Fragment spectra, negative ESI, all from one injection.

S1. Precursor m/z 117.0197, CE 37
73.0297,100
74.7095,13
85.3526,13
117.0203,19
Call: Composition C4H5O4-; not identified further. This scan alone may not settle the call. Estimated probability 0.98. The spectrum may be mixed. Observed at 15.1 min.
Annotated peaks: 73.0297 = C3H5O2- (CO2 lost) | 117.0203 = C4H5O4- (precursor)

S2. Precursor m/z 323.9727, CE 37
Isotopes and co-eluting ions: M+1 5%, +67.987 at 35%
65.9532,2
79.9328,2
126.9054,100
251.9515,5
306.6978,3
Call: Reads as inorganic or metal-containing ion. Estimated probability 0.65. Observed at 15.1 min.

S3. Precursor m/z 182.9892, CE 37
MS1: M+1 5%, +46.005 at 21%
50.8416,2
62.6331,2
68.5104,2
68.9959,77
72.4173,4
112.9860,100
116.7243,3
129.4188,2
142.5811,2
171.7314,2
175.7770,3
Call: Composition C3HF6O2-; not identified further. This scan alone may not settle the call. Estimated probability 0.98. Observed at 15.2 min.
Annotated peaks: 68.9959 = CF3- | 112.9860 = C2F3O2- (CHF3 lost)

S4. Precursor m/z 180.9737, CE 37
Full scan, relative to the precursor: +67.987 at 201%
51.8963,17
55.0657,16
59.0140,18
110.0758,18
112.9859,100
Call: Tentative composition C3HF3NaO4-. Another ion of the same compound would help confirm this. Estimated probability 0.58. Observed at 15.2 min.
Annotated peaks: 112.9859 = C2F3O2- (CHNaO2 lost)

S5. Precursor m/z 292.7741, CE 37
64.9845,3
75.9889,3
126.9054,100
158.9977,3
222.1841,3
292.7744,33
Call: Reads as inorganic or metal-containing ion. Estimated probability 0.65. Observed at 15.2 min.

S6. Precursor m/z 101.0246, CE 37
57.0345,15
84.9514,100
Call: Likely formula C4H6O3 ([M-H]-, ion C4H5O3-). The spectrum may be mixed. Observed at 15.2 min.

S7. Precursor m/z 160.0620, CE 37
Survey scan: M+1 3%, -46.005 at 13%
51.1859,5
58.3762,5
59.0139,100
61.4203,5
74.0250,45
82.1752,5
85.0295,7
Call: Composition C6H10NO4-; not identified further. Estimated probability 1.00. Observed at 15.2 min.
Annotated peaks: 59.0139 = C2H3O2- | 74.0250 = C2H4NO2- (C4H6O2 lost) | 85.0295 = C4H5O2- (C2H5NO2 lost)

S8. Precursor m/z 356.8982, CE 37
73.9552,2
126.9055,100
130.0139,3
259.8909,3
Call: Reads as inorganic or metal-containing ion. Estimated probability 0.65. Observed at 15.3 min.

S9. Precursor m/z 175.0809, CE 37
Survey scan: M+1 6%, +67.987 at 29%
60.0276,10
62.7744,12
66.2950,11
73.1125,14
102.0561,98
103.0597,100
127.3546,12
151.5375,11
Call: Composition C7H12NO4-; not identified further. The selected precursor is its M+1 isotope peak. Observed at 15.3 min.

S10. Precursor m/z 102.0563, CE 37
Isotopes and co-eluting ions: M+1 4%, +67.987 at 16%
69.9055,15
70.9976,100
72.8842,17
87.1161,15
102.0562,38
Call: Composition C4H8NO2-; not identified further. Possibly formed in the source. Much of the strong signal is not assigned to this ion. Observed at 15.3 min.

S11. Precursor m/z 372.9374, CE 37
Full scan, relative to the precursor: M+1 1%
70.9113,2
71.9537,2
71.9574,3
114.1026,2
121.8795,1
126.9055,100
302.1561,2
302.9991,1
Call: Reads as inorganic or metal-containing ion. Estimated probability 0.65. Observed at 15.3 min.

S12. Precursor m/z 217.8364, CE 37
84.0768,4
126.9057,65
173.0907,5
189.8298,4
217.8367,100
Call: Reads as inorganic or metal-containing ion. Estimated probability 0.65. Observed at 15.3 min.

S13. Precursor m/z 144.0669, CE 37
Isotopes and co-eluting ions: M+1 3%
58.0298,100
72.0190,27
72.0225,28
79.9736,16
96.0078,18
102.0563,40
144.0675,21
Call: Tentatively 4-acetamidobutanoate, CC(=O)NCCCC(=O)O (C6H11NO3, [M-H]-). Class: Carboxylic acids and derivatives. Estimated probability 0.61. Observed at 15.3 min.
Annotated peaks: 58.0298 = C2H4NO- (C4H6O2 lost) | 102.0563 = C4H8NO2- (C2H2O lost) | 144.0675 = C6H10NO3- (precursor)
Possible structures for C6H11NO3 [M-H]- (probability): 4-acetamidobutanoate, CC(=O)NCCCC(=O)O 0.61 | 2-acetamidobutanoic acid, CCC(NC(C)=O)C(=O)O 0.07 | other 0.32

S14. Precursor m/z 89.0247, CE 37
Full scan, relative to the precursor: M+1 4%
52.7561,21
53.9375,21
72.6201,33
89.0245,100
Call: Composition C3H5O3-; not identified further. This scan alone may not settle the call. Observed at 15.4 min.

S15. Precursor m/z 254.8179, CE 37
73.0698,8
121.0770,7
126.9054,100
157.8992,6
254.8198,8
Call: Reads as inorganic or metal-containing ion. Estimated probability 0.65. Observed at 15.4 min.

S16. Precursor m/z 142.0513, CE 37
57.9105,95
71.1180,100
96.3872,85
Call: Tentative composition C6H8NO3-. Another ion of the same compound would help confirm this. Much of the strong signal is not assigned to this ion. Observed at 15.4 min.

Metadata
Organism: Mus musculus
Mass spectrometer: Thermo Q Exactive Plus Orbitrap
This injection: material: primary hepatocytes; genotype: wild type; treatment: 5 mM glutamine resupply after glutamine-free medium; time: 60 min after glutamine; chromatography: Other; HILICpak VT50 2D column (150 mm x 2.0 mm, 5 µm particle size, Shodex, Japan)
Project: GLS2KO vs WT mouse hepatocytes
Accession: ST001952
